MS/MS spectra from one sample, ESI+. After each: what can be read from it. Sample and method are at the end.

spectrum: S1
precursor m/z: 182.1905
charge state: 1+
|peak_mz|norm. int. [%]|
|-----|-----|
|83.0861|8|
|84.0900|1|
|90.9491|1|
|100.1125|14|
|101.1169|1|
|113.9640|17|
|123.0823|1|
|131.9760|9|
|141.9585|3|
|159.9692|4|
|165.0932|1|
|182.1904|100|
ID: The ion is C12H24N+. Elutes at 2.5 min.

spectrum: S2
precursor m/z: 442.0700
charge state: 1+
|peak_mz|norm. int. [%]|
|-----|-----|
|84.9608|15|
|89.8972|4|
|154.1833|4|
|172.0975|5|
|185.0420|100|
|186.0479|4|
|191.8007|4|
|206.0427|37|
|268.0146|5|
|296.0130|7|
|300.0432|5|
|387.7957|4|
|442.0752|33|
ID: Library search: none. Ranked ion formulas (unconfirmed): C20H16N3O7S+ (score 0.44, explains 70%). Low-mass fragments fit 172.0975 C8H14NO3+. Elutes at 2.1 min.

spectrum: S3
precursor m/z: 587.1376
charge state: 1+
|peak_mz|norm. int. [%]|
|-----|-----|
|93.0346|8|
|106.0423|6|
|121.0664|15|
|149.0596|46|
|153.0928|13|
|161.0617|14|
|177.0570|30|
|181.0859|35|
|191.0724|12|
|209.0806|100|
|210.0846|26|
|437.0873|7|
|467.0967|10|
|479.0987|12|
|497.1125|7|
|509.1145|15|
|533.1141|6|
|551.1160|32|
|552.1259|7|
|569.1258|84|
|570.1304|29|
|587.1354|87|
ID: C26H28NaO14+; most likely C26H28O14 as [M+Na]+. No structure assigned. Elutes at 2.3 min.
Peaks:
- 587.1354 precursor
- 569.1258 C26H26NaO13+
- 479.0987 C25H19O10+
- 209.0806 C11H13O4+
- 181.0859 C10H13O3+
- 149.0596 C9H9O2+
- 93.0346 C6H5O+

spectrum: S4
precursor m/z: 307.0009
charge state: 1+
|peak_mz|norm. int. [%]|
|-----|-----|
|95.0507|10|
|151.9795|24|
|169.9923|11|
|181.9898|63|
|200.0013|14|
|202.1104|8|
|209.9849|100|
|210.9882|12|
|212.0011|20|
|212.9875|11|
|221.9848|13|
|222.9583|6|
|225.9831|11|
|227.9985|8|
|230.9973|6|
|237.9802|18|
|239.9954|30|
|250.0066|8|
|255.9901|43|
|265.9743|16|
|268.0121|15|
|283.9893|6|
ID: Reads as iron adduct ion (FeC11H11N2O5+). Elutes at 2.2 min.

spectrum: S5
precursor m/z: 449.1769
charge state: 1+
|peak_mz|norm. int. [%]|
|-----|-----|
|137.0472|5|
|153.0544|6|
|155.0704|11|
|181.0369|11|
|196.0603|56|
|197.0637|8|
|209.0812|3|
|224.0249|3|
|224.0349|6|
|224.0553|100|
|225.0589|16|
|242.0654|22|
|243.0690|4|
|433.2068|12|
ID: C18H29N2O11+; most likely C18H25NO11 as [M+NH4]+. No structure assigned. Elutes at 2.0 min.
Peaks:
- 242.0654 C10H12NO6+
- 224.0553 C10H10NO5+
- 196.0603 C9H10NO4+
- 181.0369 C8H7NO4+•
- 155.0704 C8H11O3+
- 153.0544 C8H9O3+

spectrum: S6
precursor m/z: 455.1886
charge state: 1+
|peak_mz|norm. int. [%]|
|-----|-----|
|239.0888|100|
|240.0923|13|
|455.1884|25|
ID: Reads as metal adduct ion. Elutes at 2.3 min.

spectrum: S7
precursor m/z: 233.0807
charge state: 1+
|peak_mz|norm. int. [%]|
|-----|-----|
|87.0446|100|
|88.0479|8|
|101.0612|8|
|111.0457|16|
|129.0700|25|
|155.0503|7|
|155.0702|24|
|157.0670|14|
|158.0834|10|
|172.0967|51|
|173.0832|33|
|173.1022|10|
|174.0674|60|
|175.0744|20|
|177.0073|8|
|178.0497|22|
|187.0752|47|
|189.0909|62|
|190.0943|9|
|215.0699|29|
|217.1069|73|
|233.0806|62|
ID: C13H13O4+; most likely C13H12O4 as [M+H]+. No structure assigned. Elutes at 2.5 min.
Peaks:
- 233.0806 precursor
- 215.0699 C13H11O3+
- 189.0909 C12H13O2+
- 187.0752 C12H11O2+
- 174.0674 C11H10O2+•
- 155.0503 C11H7O+
- 129.0700 C10H9+
- 87.0446 C4H7O2+

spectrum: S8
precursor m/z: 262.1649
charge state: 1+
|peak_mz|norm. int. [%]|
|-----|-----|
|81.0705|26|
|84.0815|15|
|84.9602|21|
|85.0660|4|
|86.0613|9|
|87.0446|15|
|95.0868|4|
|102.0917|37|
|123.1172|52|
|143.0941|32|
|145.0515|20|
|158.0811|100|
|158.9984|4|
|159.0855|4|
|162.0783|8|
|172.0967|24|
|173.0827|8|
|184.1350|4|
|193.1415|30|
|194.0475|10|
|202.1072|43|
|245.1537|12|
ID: Ion formula probably C12H24NO5+. Elutes at 2.4 min.
Peaks:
- 202.1072 C9H16NO4+
- 172.0967 C8H14NO3+
- 158.0811 C7H12NO3+
- 123.1172 C9H15+
- 102.0917 C5H12NO+
- 87.0446 C4H7O2+
- 84.0815 C5H10N+
- 81.0705 C6H9+

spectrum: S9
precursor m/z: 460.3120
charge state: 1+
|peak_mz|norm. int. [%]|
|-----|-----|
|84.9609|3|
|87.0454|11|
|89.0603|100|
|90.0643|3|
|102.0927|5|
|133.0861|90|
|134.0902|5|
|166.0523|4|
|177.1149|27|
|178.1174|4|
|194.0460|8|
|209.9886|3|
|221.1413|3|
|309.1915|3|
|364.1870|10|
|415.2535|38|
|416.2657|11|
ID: Ion formula probably C20H46NO10+. Class: Organooxygen compounds. Elutes at 2.1 min.
Peaks:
- 415.2535 C18H39O10+
- 177.1149 C11H15NO+•
- 133.0861 C6H13O3+
- 89.0603 C4H9O2+

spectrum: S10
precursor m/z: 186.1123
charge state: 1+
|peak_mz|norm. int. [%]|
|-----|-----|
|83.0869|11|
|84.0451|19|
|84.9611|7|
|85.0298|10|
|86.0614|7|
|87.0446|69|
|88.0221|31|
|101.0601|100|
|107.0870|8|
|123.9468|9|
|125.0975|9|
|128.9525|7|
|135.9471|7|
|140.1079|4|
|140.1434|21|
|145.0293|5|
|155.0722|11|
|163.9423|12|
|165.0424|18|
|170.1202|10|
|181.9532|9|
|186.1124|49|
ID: Ion formula probably C9H16NO3+. Elutes at 2.2 min.
Peaks:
- 186.1124 precursor
- 140.1079 C8H14NO+
- 101.0601 C5H9O2+
- 87.0446 C4H7O2+
- 84.0451 C4H6NO+

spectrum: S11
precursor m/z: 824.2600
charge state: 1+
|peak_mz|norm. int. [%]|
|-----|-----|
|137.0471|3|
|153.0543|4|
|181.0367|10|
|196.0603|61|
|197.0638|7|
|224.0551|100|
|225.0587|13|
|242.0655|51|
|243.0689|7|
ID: C32H46N3O22+; most likely C16H21NO11 as [2M+NH4]+. No structure assigned. This ion alone may not settle the call. Elutes at 2.0 min.
Peaks:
- 242.0655 C10H12NO6+
- 224.0551 C10H10NO5+
- 196.0603 C9H10NO4+
- 181.0367 C8H7NO4+•
- 153.0543 C8H9O3+

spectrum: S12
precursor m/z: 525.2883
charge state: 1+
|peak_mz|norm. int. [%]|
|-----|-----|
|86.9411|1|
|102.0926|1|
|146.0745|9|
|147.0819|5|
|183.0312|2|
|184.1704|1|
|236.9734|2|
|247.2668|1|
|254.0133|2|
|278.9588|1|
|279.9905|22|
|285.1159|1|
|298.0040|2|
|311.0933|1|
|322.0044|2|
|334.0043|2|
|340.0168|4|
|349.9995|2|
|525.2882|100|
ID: The ion is C22H46NaO12+. This ion alone may not settle the call. Elutes at 2.4 min.

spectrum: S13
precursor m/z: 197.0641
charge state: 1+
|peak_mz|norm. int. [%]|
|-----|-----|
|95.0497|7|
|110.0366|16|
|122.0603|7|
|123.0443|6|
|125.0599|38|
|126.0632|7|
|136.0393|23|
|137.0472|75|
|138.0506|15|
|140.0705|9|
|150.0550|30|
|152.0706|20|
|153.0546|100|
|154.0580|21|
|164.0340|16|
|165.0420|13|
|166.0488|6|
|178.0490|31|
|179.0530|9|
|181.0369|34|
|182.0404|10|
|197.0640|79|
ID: C9H10NO4+; most likely C9H9NO4 as [M+H]+. No structure assigned. The selected precursor is its M+1 isotope peak. Elutes at 2.1 min.

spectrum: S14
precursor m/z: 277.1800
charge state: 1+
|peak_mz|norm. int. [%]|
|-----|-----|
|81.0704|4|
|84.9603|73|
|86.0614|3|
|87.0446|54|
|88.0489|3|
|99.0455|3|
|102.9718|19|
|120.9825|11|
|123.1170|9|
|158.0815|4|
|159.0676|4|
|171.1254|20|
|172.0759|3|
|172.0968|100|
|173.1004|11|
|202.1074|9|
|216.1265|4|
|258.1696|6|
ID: Ion formula probably C17H25O3+. The call may need more than this one scan. Much of the strong signal is not assigned to this ion. Elutes at 2.2 min.

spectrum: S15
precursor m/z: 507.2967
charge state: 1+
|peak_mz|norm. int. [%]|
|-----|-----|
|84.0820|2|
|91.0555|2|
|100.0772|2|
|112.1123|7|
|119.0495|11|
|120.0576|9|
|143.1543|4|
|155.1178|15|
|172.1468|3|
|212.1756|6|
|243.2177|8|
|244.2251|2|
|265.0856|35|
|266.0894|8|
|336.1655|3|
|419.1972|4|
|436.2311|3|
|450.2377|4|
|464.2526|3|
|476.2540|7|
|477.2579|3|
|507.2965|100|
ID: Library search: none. No formula scored well. Losses from the precursor: CH5N to 476.2540. Low-mass fragments fit 143.1543 C8H19N2+, 112.1123 C7H14N+. Elutes at 2.3 min.

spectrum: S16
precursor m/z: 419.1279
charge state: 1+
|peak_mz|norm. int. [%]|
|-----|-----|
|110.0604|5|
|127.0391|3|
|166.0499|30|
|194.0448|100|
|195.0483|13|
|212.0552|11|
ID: Ion formula probably C16H23N2O11+. Elutes at 2.4 min.
Peaks:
- 212.0552 C9H10NO5+
- 194.0448 C9H8NO4+
- 166.0499 C8H8NO3+
- 110.0604 C6H8NO+

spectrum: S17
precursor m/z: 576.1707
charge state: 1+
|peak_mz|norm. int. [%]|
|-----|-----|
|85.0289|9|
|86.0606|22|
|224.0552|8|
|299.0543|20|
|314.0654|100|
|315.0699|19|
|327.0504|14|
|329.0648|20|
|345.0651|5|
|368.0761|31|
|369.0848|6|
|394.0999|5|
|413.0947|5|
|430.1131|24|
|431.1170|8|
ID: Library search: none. No formula scored well. Losses from the precursor: C6H10O4 to 430.1131. Low-mass fragments fit 86.0606 C4H8NO+, 85.0289 C4H5O2+. Elutes at 2.3 min.

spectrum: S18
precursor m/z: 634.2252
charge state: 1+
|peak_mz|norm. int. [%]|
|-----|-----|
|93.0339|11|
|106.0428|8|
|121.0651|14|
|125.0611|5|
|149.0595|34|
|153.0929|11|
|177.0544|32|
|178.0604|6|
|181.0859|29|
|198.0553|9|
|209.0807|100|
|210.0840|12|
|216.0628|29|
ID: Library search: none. No formula scored well. Low-mass fragments fit 121.0651 C8H9O+, 93.0339 C6H5O+. Elutes at 2.3 min.

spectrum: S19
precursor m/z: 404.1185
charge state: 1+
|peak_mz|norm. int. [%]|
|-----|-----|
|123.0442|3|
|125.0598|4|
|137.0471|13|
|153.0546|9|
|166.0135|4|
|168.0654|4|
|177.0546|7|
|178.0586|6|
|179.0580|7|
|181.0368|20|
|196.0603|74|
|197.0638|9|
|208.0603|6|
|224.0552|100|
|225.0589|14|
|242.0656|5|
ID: Tentatively COc1ccc2c(c1OC)OC(OC1OC(CO)C(O)C(O)C1O)C(=O)N2O or a related isomer (C16H21NO11, [M+H]+). Class: Organooxygen compounds. Elutes at 2.1 min.
Structure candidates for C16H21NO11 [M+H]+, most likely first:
- COc1ccc2c(c1OC)OC(OC1OC(CO)C(O)C(O)C1O)C(=O)N2O (0.58)
- COc1cc2c(cc1OC)N(O)C(=O)C(OC1OC(CO)C(O)C(O)C1O)O2 (in silico) (0.03)
- none of these (0.39)
Peaks:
- 242.0656 C10H12NO6+
- 224.0552 C10H10NO5+
- 208.0603 C10H10NO4+
- 196.0603 C9H10NO4+
- 181.0368 C8H7NO4+•
- 177.0546 C10H9O3+
- 153.0546 C8H9O3+
- 137.0471 C7H7NO2+•

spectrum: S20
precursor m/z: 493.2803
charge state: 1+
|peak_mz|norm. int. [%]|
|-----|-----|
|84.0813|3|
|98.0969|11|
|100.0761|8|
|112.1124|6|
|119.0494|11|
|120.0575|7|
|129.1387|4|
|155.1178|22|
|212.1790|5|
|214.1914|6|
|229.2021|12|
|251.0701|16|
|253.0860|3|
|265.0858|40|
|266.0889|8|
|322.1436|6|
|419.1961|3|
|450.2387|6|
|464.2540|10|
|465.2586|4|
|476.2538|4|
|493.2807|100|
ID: Tentatively O=C1C2c3cc(ccc3OC2c2ccc(O)cc2)C2CC(O)=NCCCN1CCCCNCCCN2 or a related isomer (C28H36N4O4, [M+H]+). Class: 2-arylbenzofuran flavonoids. Elutes at 2.1 min.
Structure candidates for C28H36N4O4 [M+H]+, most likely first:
- O=C1C2c3cc(ccc3OC2c2ccc(O)cc2)C2CC(O)=NCCCN1CCCCNCCCN2 (0.35)
- O=C1CC2NCCCNCCCCN(CCCN1)C(=O)C=Cc1ccc(O)c(c1)Oc1ccc2cc1 (0.12)
- O=C1CC2NCCCNCCCCN(CCCN1)C(=O)C1c3c(cccc32)OC1c1ccc(O)cc1 (0.11)
- O=C1CC2NCCCCNCCCN(CCCN1)C(=O)C1c3cc2ccc3OC1c1ccc(O)cc1 (0.06)
- none of these (0.36)
Peaks:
- 493.2807 precursor
- 476.2538 C28H34N3O4+
- 464.2540 C27H34N3O4+
- 450.2387 C26H32N3O4+
- 419.1961 C25H27N2O4+
- 322.1436 C20H20NO3+
- 265.0858 C17H13O3+
- 253.0860 C16H13O3+
- 251.0701 C16H11O3+
- 229.2021 C11H25N4O+
- 214.1914 C11H24N3O+
- 155.1178 C8H15N2O+
- 129.1387 C7H17N2+
- 120.0575 C8H8O+•
- 119.0494 C8H7O+
- 112.1124 C7H14N+
- 100.0761 C5H10NO+
- 98.0969 C6H12N+
- 84.0813 C5H10N+

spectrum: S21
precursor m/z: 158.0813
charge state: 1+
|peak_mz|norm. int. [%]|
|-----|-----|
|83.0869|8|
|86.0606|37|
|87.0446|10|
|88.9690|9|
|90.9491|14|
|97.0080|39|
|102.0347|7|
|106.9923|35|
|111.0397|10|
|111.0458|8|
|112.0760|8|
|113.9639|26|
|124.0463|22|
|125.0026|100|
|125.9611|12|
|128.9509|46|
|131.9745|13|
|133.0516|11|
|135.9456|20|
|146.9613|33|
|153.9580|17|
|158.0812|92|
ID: The ion is C7H12NO3+. This ion alone may not settle the call. Much of the strong signal is not assigned to this ion. Elutes at 2.3 min.

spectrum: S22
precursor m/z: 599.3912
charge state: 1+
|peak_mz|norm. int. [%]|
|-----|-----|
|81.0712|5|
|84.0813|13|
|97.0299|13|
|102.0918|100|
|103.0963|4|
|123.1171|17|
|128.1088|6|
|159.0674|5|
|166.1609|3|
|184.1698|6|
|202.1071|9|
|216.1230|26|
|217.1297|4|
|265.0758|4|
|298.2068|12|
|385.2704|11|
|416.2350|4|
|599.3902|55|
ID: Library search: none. No formula scored well. Low-mass fragments fit 123.1171 C9H15+, 102.0918 C5H12NO+, 84.0813 C5H10N+. Elutes at 2.2 min.

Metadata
Organism or sample type: Zea mays
MS platform: Q-Exactive
Health: infected
Method: Q-Exactive LC-MS/MS
Data set: 3D-Maize I
Repository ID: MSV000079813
